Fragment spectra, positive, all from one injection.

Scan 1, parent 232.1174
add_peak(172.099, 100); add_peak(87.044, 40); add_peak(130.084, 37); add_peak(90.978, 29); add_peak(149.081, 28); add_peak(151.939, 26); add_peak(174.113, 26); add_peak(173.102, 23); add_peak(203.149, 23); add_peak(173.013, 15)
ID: Best ion formula, uncertain: C10H18NO5+. A better scan would help confirm this. RT 546 s.

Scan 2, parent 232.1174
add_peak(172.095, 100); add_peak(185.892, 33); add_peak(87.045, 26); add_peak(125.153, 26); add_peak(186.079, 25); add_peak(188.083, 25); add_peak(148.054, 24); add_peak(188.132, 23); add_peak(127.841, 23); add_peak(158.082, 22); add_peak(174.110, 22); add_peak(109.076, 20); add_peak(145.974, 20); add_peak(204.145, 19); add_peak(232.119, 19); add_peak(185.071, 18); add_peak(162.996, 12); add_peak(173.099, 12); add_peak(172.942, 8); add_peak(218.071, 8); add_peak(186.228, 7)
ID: Best ion formula, uncertain: C10H18NO5+. Much of the strong signal is not assigned to this ion. RT 545 s.

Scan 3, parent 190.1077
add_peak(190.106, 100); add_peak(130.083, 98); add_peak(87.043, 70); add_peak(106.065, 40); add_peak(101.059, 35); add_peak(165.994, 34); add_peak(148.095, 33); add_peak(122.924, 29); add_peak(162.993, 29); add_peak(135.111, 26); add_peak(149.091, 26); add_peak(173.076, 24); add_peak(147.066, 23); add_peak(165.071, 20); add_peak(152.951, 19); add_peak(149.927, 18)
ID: Best ion formula, uncertain: C8H16NO4+. A better scan would help confirm this. RT 559 s.

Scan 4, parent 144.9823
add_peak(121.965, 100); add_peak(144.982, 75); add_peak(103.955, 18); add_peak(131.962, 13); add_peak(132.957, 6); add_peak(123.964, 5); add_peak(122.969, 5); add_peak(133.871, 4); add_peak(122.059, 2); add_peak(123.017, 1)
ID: Best ion formula, uncertain: C5H2N2NaS+. A better scan would help confirm this. Much of the strong signal is not assigned to this ion. RT 550 s.

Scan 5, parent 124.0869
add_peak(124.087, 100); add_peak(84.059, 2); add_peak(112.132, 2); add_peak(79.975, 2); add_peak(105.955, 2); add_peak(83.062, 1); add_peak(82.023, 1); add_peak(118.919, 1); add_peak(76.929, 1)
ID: The ion is C6H10N3+. A better scan would help confirm this. RT 556 s.

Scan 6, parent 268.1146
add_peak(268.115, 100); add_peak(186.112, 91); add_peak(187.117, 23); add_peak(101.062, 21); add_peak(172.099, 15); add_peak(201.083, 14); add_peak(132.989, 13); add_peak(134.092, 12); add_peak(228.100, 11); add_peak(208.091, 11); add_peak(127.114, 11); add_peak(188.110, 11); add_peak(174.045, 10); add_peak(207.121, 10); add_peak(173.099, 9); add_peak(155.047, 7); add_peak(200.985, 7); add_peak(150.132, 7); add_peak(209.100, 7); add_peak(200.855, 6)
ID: The ion is C11H19NNaO5+. A better scan would help confirm this. RT 560 s.

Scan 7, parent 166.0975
add_peak(166.099, 100) (C8H12N3O+ precursor); add_peak(124.087, 42) (C6H10N3+ (C2H2O lost)); add_peak(125.084, 18); add_peak(148.089, 17); add_peak(80.946, 16); add_peak(85.072, 14); add_peak(123.043, 14); add_peak(82.946, 12); add_peak(150.144, 11); add_peak(82.029, 5) (C4H4NO+ (C4H8N2 lost)); add_peak(160.992, 4)
ID: C8H12N3O+; most likely C8H11N3O as [M+H]+. No structure assigned. A better scan would help confirm this. (p = 0.92). RT 563 s.

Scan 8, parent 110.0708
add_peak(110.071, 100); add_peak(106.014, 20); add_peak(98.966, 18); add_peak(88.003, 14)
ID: Best ion formula, uncertain: C5H8N3+. A better scan would help confirm this. RT 562 s.

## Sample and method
Sample origin: Homo sapiens
Acquired on: maXis
Time: week 0
Material: skin swab, Foot
Clinical group: healthy
Method: C18 positive ESI, maXis Q-TOF
Treatment: personal products before study
Dataset: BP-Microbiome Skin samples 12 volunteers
